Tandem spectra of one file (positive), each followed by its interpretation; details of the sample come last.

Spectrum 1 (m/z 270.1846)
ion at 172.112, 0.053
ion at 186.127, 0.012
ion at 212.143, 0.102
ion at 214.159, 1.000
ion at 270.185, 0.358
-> Ion C18H24NO+, likely [M+H]+ of C18H23NO; structure open. Class: Indoles and derivatives. Retention 336 s.
Peak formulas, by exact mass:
- 172.112 C12H14N+ loss of C6H10O
- 212.143 C15H18N+ loss of C3H6O
- 214.159 C15H20N+ loss of C3H4O
- 270.185 C18H24NO+ (precursor)

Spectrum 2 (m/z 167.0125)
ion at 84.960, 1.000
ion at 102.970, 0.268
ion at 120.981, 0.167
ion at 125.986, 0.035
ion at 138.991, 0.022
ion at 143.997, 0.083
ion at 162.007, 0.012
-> Reads as inorganic or metal-containing ion. Retention 331 s.

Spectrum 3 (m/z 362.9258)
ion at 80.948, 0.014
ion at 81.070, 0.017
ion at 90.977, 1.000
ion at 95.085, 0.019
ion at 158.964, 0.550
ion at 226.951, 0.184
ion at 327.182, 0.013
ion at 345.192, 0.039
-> Reads as inorganic or metal-containing ion. Retention 326 s.

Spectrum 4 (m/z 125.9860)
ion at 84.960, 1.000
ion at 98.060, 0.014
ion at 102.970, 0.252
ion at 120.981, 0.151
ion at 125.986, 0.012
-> Reads as calcium adduct ion (CaC3H4NO2+). Retention 311 s.

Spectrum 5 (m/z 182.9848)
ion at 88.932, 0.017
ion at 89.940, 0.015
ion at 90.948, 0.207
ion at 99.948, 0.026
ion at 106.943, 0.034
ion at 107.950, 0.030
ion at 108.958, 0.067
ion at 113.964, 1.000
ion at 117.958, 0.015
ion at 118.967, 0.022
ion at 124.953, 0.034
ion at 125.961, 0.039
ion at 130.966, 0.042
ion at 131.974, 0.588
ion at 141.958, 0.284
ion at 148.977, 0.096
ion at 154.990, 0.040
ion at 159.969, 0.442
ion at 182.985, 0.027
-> Reads as iron adduct ion (FeC5H7N2O2+). Retention 323 s.

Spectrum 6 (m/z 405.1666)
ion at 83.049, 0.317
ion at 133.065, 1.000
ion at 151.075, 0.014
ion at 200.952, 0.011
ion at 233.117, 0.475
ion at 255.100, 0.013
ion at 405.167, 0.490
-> Tentative composition C23H26NaO5+. A better scan would help confirm this. Retention 335 s.
Peak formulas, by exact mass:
- 83.049 C5H7O+
- 133.065 C9H9O+
- 233.117 C14H17O3+
- 405.167 C23H26NaO5+ (precursor)
Ranked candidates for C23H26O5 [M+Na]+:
- COc1ccc(C2CC(=O)c3c(OC)cc(OC)c(CC=C(C)C)c3O2)cc1 13%
- something else 87%

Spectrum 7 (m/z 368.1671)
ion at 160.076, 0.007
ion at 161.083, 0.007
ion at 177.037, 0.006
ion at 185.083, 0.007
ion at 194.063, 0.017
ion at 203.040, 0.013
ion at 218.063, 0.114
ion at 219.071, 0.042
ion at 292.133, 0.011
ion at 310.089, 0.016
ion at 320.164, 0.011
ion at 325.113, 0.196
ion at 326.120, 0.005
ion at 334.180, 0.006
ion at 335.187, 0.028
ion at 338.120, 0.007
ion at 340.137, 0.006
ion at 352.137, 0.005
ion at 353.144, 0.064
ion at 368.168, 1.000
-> Ion C22H26NO2S+, likely [M+H]+ of C22H25NO2S; structure open. Retention 333 s.
Peak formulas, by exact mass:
- 194.063 C10H12NOS+
- 218.063 C12H12NOS+
- 219.071 C12H13NOS+•
- 292.133 C19H18NO2+ loss of C3H8S
- 310.089 C18H16NO2S+ loss of C4H10
- 320.164 C21H22NO2+ loss of CH4S
- 325.113 C19H19NO2S+•
- 335.187 C22H25NO2+•
- 353.144 C21H23NO2S+•
- 368.168 C22H26NO2S+ (precursor)

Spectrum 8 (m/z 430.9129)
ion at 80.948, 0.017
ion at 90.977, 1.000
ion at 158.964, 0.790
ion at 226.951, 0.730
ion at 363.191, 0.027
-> Reads as salt cluster ion (C6H6O12Na7+). Retention 326 s.

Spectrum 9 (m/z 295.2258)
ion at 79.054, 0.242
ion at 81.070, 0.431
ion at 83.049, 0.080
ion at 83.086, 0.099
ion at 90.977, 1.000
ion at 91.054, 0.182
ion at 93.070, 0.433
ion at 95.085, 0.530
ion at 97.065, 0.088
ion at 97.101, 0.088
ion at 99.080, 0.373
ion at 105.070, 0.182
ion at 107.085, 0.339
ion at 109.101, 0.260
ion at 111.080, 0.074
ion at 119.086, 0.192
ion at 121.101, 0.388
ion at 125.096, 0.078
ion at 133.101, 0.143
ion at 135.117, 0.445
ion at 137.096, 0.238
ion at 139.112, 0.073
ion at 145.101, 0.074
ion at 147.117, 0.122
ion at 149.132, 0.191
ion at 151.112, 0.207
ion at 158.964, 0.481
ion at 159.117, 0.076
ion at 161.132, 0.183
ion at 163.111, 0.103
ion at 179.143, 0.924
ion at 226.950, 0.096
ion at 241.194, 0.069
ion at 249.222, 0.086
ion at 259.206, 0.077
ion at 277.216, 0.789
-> Ion C18H31O3+, likely [M+H]+ of C18H30O3; structure open. Retention 316 s.
Peak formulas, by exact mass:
- 79.054 C6H7+
- 81.070 C6H9+
- 83.049 C5H7O+
- 83.086 C6H11+
- 91.054 C7H7+
- 93.070 C7H9+
- 95.085 C7H11+
- 97.065 C6H9O+
- 97.101 C7H13+
- 99.080 C6H11O+
- 105.070 C8H9+
- 107.085 C8H11+
- 109.101 C8H13+
- 111.080 C7H11O+
- 119.086 C9H11+
- 121.101 C9H13+
- 125.096 C8H13O+
- 133.101 C10H13+
- 135.117 C10H15+
- 137.096 C9H13O+
- 139.112 C9H15O+
- 145.101 C11H13+
- 147.117 C11H15+
- 149.132 C11H17+
- 151.112 C10H15O+
- 159.117 C12H15+
- 161.132 C12H17+
- 163.111 C11H15O+
- 179.143 C12H19O+
- 241.194 C18H25+ loss of 3 H2O
- 249.222 C17H29O+ loss of CH2O2
- 259.206 C18H27O+ loss of 2 H2O
- 277.216 C18H29O2+ loss of H2O

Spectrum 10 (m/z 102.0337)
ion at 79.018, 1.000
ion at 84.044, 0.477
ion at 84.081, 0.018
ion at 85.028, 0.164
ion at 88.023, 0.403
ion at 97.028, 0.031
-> No annotation. Retention 317 s.

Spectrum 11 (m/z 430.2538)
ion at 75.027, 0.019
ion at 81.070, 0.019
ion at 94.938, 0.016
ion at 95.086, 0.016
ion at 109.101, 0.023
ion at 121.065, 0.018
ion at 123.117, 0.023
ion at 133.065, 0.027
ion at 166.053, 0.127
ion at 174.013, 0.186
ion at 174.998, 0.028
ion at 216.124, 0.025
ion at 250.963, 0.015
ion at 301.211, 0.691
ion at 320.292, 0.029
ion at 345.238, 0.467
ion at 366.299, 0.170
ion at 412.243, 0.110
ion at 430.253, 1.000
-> Mass differences fit H2O to 412.243, C5H7NO3 to 301.211. Retention 338 s.

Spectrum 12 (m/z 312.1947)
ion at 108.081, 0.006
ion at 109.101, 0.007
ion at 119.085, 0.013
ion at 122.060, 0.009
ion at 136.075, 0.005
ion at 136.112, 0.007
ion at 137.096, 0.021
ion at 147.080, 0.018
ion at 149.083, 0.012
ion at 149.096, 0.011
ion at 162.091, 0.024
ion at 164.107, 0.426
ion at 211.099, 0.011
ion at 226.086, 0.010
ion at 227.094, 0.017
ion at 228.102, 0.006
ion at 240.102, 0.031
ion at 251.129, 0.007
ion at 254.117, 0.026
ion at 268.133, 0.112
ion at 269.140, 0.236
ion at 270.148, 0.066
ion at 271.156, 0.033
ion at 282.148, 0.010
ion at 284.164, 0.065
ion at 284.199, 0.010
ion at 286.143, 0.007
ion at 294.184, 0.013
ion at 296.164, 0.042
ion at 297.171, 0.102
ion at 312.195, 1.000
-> Tentatively CC1=CC(=O)C(C(C)C)=CC1=Nc1cc(C(C)C)c(O)cc1C or a related isomer (C20H25NO2, [M+H]+). Retention 328 s.
Peak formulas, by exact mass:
- 137.096 C9H13O+
- 147.080 C10H11O+
- 162.091 C10H12NO+
- 164.107 C10H14NO+
- 240.102 C15H14NO2+ loss of C5H12
- 254.117 C16H16NO2+ loss of C4H10
- 268.133 C17H18NO2+ loss of C3H8
- 269.140 C17H19NO2+•
- 270.148 C17H20NO2+ loss of C3H6
- 284.164 C18H22NO2+ loss of C2H4
- 296.164 C19H22NO2+ loss of CH4
- 297.171 C19H23NO2+•
- 312.195 C20H26NO2+ (precursor)
Ranked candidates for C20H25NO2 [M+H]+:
- CC1=CC(=O)C(C(C)C)=CC1=Nc1cc(C(C)C)c(O)cc1C 41%
- something else 59%

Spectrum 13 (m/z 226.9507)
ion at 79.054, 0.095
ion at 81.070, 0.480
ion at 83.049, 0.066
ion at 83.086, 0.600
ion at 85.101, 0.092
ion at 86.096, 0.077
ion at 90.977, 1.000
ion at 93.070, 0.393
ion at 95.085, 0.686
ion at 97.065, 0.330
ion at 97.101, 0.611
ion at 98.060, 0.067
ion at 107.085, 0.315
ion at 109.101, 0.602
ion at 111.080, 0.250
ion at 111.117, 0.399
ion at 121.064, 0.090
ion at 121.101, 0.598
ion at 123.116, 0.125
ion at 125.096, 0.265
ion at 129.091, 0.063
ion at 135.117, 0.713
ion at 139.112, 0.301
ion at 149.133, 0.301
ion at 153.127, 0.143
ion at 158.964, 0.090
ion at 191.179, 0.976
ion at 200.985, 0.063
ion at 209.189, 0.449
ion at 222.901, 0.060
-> Reads as salt cluster ion (C3H3O6Na4+). A better scan would help confirm this. Retention 337 s.

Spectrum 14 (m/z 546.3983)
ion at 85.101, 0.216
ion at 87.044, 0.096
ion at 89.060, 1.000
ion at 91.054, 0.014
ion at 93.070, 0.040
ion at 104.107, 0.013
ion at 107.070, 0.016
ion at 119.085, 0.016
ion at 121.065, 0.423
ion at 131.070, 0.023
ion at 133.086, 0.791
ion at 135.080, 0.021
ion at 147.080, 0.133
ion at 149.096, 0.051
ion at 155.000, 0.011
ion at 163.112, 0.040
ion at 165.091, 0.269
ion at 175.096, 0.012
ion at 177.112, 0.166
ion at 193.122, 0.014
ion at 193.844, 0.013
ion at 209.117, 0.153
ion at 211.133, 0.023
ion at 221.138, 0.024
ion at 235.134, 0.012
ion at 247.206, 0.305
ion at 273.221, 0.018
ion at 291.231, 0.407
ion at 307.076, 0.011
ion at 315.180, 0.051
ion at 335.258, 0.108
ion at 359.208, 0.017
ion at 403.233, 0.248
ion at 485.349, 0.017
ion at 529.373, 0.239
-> Tentatively CCCCCCCCCc1ccc(OCCOCCOCCOCCOCCOCCOCCO)cc1 or a related isomer (C29H52O8, [M+NH4]+). Retention 336 s.
Peak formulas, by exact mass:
- 85.101 C6H13+
- 87.044 C4H7O2+
- 121.065 C8H9O+
- 147.080 C10H11O+
- 149.096 C10H13O+
- 163.112 C11H15O+
- 165.091 C10H13O2+
- 209.117 C12H17O3+
- 247.206 C17H27O+
- 291.231 C19H31O2+
- 315.180 C16H27O6+
- 403.233 C20H35O8+
- 529.373 C29H53O8+ loss of NH3
Ranked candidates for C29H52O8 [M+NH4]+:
- CCCCCCCCCc1ccc(OCCOCCOCCOCCOCCOCCOCCO)cc1 22%
- CCCCCCC(C)(C)c1ccc(OCCOCCOCCOCCOCCOCCOCCO)cc1 18%
- something else 60%

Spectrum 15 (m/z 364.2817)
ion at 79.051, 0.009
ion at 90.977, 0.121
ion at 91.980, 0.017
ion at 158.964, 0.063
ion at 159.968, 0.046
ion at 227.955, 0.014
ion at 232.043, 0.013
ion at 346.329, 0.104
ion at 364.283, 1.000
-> The ion is C20H39NNaO3+. Another ion of the same compound would help confirm this. Retention 332 s.

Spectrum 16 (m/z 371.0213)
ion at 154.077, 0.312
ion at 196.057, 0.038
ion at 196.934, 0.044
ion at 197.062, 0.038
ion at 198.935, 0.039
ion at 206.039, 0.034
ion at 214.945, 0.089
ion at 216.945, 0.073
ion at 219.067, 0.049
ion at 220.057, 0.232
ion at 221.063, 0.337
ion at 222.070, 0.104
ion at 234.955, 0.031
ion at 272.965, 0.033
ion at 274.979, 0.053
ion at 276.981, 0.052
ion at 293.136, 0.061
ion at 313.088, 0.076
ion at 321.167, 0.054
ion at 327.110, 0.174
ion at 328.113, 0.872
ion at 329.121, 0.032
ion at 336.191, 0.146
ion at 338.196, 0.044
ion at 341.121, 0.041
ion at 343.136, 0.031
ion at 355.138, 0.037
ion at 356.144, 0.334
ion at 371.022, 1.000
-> Reads as inorganic or metal-containing ion. A better scan would help confirm this. Retention 336 s.

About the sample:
Organism: Homo sapiens
Mass spectrometer: Q Exactive
Study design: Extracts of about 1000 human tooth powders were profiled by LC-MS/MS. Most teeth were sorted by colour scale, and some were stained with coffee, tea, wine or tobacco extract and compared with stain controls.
Preparation in this study: Tooth powder extracted with methanol-water (1:1); internal standards sulfamethizole and sulfachloropyridazine; reverse phase C18 LC, ESI positive, Q Exactive.
Sample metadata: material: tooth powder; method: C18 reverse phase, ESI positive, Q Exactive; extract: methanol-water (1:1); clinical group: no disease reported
Title: phase2 1000 teeth
MassIVE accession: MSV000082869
